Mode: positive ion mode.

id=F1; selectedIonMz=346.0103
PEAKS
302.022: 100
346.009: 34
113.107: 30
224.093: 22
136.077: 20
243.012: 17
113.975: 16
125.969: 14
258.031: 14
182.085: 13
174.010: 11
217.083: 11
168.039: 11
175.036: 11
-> Mass differences fit CO2 to 302.022. By mass alone: 113.107 C6H13N2+. No confident formula. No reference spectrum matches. Retention 30 s.

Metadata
Organism: Homo sapiens
MS platform: maXis
Preparation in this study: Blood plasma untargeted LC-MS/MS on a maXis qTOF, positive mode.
Sample: method: LC-MS/MS positive mode maXis; material: blood plasma; clinical group: before antibiotics; treatment: probe drugs (omeprazole, dextromethorphan, caffeine, midazolam); time: 240 min after dosing
Dataset: INN - Drug Metabolism Blood
